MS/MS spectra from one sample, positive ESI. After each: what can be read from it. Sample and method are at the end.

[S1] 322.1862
95.0492 20 C6H7O+
107.0857 23 C8H11+
109.0651 25 C7H9O+
111.0806 21 C7H11O+
113.0597 43 C6H9O2+
121.0652 43 C8H9O+
124.0760 20 C7H10NO+
135.0806 23 C9H11O+
157.0500 100 C7H9O4+
175.1123 20 C12H15O+
199.1120 18
203.0914 24 C9H15O5+
220.1335 20 C13H18NO2+
258.1561 27
261.9725 20
262.1487 20
276.1661 24
286.1525 25
286.1833 27
287.1284 23
287.1636 21
289.9669 20
290.1404 20
304.1267 19
304.1601 43
304.1920 88
305.1388 43
305.1755 42
Result: Ion formula probably C14H28NO7+. This ion alone may not settle the call. Observed at 476 s.

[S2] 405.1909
93.0701 13 C7H9+
95.0492 15 C6H7O+
105.0700 14 C8H9+
107.0857 13 C8H11+
109.0651 13 C7H9O+
119.0858 13 C9H11+
121.1014 15 C9H13+
135.0805 17 C9H11O+
159.1174 17 C12H15+
161.0964 13 C11H13O+
171.1170 13 C13H15+
173.0958 16 C12H13O+
206.0579 30 C11H10O4+•
253.1229 14 C17H17O2+
267.1385 15 C18H19O2+
281.1540 13 C19H21O2+
285.1490 16 C18H21O3+
299.1646 13 C19H23O3+
313.1806 13 C20H25O3+
323.2015 13
327.1591 15 C20H23O4+
332.9616 35
341.1755 24 C21H25O4+
359.1478 13
359.1848 18 C21H27O5+
369.1691 18 C22H25O5+
387.1807 27 C22H27O6+
405.1906 100 C22H29O7+ (precursor)
Result: C22H29O7+; most likely C22H28O7 as [M+H]+. No structure assigned. Observed at 473 s.

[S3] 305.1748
81.0701 18 C6H9+
119.0857 22 C9H11+
133.1012 21 C10H13+
145.1012 25 C11H13+
157.1013 34 C12H13+
159.1172 32 C12H15+
171.1168 29 C13H15+
173.1327 20 C13H17+
185.0967 23 C13H13O+
185.1323 21 C14H17+
189.1278 18 C13H17O+
199.1118 26 C14H15O+
199.1484 20 C15H19+
203.1063 23 C13H15O2+
213.1266 18
217.0497 20
227.1430 22 C16H19O+
241.1232 18 C16H17O2+
241.1593 25 C17H21O+
245.1154 18
245.1537 24 C16H21O2+
259.1334 32 C16H19O3+
259.1698 39 C17H23O2+
269.1543 23 C18H21O2+
287.0920 74
287.1284 30
287.1644 63 C18H23O3+
305.1750 100 C18H25O4+ (precursor)
Result: The ion is C18H25O4+. Observed at 475 s.

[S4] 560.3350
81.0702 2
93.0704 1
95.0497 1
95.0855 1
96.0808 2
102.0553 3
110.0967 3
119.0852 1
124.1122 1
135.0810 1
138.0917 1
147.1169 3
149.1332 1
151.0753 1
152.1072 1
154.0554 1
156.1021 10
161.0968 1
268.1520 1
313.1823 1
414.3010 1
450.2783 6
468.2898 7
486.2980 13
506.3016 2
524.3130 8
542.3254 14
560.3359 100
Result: Mass differences fit H2O to 542.3254, 2 H2O to 524.3130. Formula candidates: C28H51NO8P+ 0.83; C33H47NNaO5+ 0.11. Top candidate: [M+H]+ of C28H50NO8P. Under C28H51NO8P+: fragment formulas: 542.3254 C28H49NO7P+, 524.3130 C28H47NO6P+, 486.2980 C25H45NO6P+, 450.2783 C25H41NO4P+, 414.3010 C26H40NO3+, 161.0968 C11H13O+, 156.1021 C8H14NO2+, 152.1072 C9H14NO+, 151.0753 C9H11O2+, 149.1332 C11H17+, 147.1169 C11H15+, 138.0917 C8H12NO+, 135.0810 C9H11O+, 124.1122 C8H14N+, 119.0852 C9H11+, 110.0967 C7H12N+, 102.0553 C4H8NO2+, 96.0808 C6H10N+, 95.0855 C7H11+, 95.0497 C6H7O+, 93.0704 C7H9+, 81.0702 C6H9+. Observed at 502 s.

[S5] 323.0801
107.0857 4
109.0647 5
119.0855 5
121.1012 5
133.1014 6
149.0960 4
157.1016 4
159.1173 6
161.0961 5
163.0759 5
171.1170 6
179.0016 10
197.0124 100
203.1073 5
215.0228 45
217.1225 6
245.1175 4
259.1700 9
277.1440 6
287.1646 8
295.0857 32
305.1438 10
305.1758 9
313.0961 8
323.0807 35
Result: Mass differences fit CO to 295.0857. Low-mass fragments fit 171.1170 C13H15+, 159.1173 C12H15+, 133.1014 C10H13+, 121.1012 C9H13+. Formula candidates: C12H19O8S+ 0.11. Observed at 499 s.

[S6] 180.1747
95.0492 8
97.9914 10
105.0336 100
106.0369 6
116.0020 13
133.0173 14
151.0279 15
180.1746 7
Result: Ion formula probably C12H22N+. This scan alone may not settle the call. Much of the strong signal is not assigned to this ion. Observed at 494 s.

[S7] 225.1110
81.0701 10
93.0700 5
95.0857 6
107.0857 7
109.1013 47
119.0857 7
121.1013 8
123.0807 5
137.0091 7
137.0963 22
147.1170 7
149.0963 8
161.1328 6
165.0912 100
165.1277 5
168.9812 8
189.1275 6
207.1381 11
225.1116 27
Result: Low-mass fragments fit 149.0963 C10H13O+, 147.1170 C11H15+, 137.0963 C9H13O+, 121.1013 C9H13+, 119.0857 C9H11+, 109.1013 C8H13+, 107.0857 C8H11+, 95.0857 C7H11+, 93.0700 C7H9+, 81.0701 C6H9+. Observed at 480 s.

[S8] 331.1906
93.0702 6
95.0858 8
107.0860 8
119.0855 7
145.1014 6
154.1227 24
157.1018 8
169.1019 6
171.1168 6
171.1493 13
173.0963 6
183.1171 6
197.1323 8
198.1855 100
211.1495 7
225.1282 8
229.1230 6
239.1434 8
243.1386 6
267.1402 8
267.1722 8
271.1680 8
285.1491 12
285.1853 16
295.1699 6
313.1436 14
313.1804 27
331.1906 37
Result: The ion is C20H27O4+. Much of the strong signal is not assigned to this ion. Observed at 492 s.

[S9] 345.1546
95.0857 5 C7H11+
101.0235 98 C4H5O3+
105.0702 5 C8H9+
107.0857 5 C8H11+
109.0651 5 C7H9O+
119.0340 15 C4H7O4+
119.0859 6 C9H11+
121.1013 5 C9H13+
125.0597 4 C7H9O2+
133.1014 5 C10H13+
143.0861 4 C11H11+
145.1012 5 C11H13+
155.0704 11 C8H11O3+
157.1014 5 C12H13+
171.1167 5 C13H15+
173.0812 100 C8H13O4+
183.1174 7 C14H15+
197.1332 4 C15H17+
211.1123 5 C15H15O+
225.1275 4
226.2166 8
239.1430 6
245.1377 7 C12H21O5+
253.1596 6
271.1700 5
281.1540 10
299.1652 13
327.1597 16
Result: Ion formula probably C16H25O8+. Observed at 488 s.

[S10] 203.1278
79.0545 8 C6H7+
81.0701 7 C6H9+
83.0857 23 C6H11+
93.0700 7 C7H9+
97.1013 80 C7H13+
107.0856 31 C8H11+
125.0962 100 C8H13O+
135.0806 20 C9H11O+
153.0912 16 C9H13O2+
157.1017 5
157.1223 6 C9H17O2+
161.0962 7
185.0963 4
203.1276 19 C10H19O4+ (precursor)
Result: [M+H]+ of C10H18O4; a weak lead is COC(=O)CCCCCCCC(=O)O or something close to it. Observed at 489 s.
Structure candidates for C10H18O4 [M+H]+, most likely first: COC(=O)CCCCCCCC(=O)O, p=38%; Sebacic acid, O=C(O)CCCCCCCCC(=O)O, p=9%; not listed, p=53%

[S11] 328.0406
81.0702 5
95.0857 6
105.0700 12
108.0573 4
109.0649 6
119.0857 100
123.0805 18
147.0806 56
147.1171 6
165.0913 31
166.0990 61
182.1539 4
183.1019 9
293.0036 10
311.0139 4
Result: Low-mass fragments fit 123.0805 C8H11O+, 119.0857 C9H11+, 109.0649 C7H9O+, 105.0700 C8H9+, 95.0857 C7H11+, 81.0702 C6H9+. Formula candidates: C14H15ClNO4S+ 0.37. Observed at 474 s.

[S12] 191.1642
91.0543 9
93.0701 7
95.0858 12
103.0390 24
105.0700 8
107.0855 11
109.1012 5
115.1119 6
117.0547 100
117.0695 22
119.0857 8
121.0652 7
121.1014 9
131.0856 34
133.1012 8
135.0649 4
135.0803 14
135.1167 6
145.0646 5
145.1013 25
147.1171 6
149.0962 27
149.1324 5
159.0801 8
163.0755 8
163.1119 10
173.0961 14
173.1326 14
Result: Ion formula probably C10H23O3+. This scan alone may not settle the call. Much of the strong signal is not assigned to this ion. Observed at 479 s.

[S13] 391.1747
149.0235 100 C8H5O3+
167.0341 10 C8H7O4+
327.1594 4 C20H23O4+
345.1701 4 C20H25O5+
373.1609 5
391.1735 32 C21H27O7+ (precursor)
Result: C21H27O7+; most likely C21H26O7 as [M+H]+. No structure assigned. Observed at 480 s.

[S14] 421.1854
93.0700 11 C7H9+
95.0857 9 C7H11+
107.0855 14 C8H11+
109.0651 10 C7H9O+
119.0854 11 C9H11+
125.0600 9 C7H9O2+
137.0965 8 C9H13O+
145.1013 8 C11H13+
151.0757 10 C9H11O2+
157.1014 8 C12H13+
173.0965 8 C12H13O+
175.1118 11 C12H15O+
185.1329 8 C14H17+
205.1225 9 C13H17O2+
261.1107 11
269.1539 8 C18H21O2+
283.1689 8 C19H23O2+
297.1497 10 C19H21O3+
311.1645 11 C20H23O3+
331.1913 11 C20H27O4+
339.1593 8 C21H23O4+
339.1971 10
343.1544 8 C20H23O5+
357.1700 17 C21H25O5+
357.2076 9
385.1645 14 C22H25O6+
403.1702 21
421.1850 100 C22H29O8+ (precursor)
Result: C22H29O8+; most likely C22H28O8 as [M+H]+. No structure assigned. Observed at 476 s.

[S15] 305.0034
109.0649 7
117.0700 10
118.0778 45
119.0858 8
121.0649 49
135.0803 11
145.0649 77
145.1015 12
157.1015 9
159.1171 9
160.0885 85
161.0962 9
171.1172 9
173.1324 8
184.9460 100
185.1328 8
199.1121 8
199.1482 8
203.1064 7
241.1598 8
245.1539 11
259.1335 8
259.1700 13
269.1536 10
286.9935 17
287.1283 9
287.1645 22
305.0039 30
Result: Mass differences fit H2O to 286.9935. Observed at 495 s.

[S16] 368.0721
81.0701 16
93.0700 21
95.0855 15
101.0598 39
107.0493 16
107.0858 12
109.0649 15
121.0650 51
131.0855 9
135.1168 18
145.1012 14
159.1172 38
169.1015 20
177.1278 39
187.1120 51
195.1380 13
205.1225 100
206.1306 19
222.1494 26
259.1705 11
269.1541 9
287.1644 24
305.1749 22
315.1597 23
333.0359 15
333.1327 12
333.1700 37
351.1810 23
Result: Mass differences fit H2O + NH3 to 333.0359. Low-mass fragments fit 159.1172 C12H15+, 145.1012 C11H13+, 135.1168 C10H15+, 131.0855 C10H11+, 121.0650 C8H9O+, 109.0649 C7H9O+, 107.0858 C8H11+, 107.0493 C7H7O+, 101.0598 C5H9O2+, 95.0855 C7H11+, 93.0700 C7H9+, 81.0701 C6H9+. Observed at 493 s.

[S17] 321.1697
107.0856 12 C8H11+
119.0853 14 C9H11+
133.1011 13 C10H13+
145.1012 15 C11H13+
147.1171 11 C11H15+
157.1015 15 C12H13+
159.0809 11 C11H11O+
159.1171 15 C12H15+
171.1169 16 C13H15+
173.1328 13 C13H17+
187.1120 12 C13H15O+
197.1327 11 C15H17+
201.1281 11 C14H17O+
215.1069 11 C14H15O2+
215.1430 15 C15H19O+
229.0501 15
229.1221 14 C15H17O2+
229.1589 12 C16H21O+
243.1383 11 C16H19O2+
257.1539 25 C17H21O2+
261.1487 15 C16H21O3+
271.0971 36
275.1646 22 C17H23O3+
285.1490 18 C18H21O3+
289.1076 53
303.1239 11
303.1594 41 C18H23O4+
321.1692 100 C18H25O5+ (precursor)
Result: The ion is C18H25O5+. Observed at 483 s.

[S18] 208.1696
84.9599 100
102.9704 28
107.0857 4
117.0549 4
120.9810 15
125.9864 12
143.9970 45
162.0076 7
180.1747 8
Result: Ion formula probably C13H22NO+. This ion alone may not settle the call. Much of the strong signal is not assigned to this ion. Observed at 487 s.

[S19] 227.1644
81.0701 11 C6H9+
82.0734 6
83.0857 9 C6H11+
84.0890 6
93.0700 6 C7H9+
95.0856 8 C7H11+
96.0889 6
97.1013 5 C7H13+
98.1045 4
100.1121 8
107.0856 8 C8H11+
108.0889 6
121.1013 6 C9H13+
122.1045 5
153.0911 7 C9H13O2+
164.1517 15
174.1360 5
181.1782 33
182.1623 5
209.1538 100 C13H21O2+
Result: C13H23O3+; most likely C13H22O3 as [M+H]+. No structure assigned. Observed at 485 s.
Structure candidates for C13H24O4 [M+H-H2O]+, most likely first: Brassylic acid, O=C(O)CCCCCCCCCCCC(=O)O, p=10%; not listed, p=90%

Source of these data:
Source given for the study: environmental samples
MS platform: Q Exactive
Sample: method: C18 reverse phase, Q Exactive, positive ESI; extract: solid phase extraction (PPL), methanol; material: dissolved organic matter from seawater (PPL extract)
Study: Lab ETNP 2017 and 2018
Keywords: DOM, marine metabolomes
MassIVE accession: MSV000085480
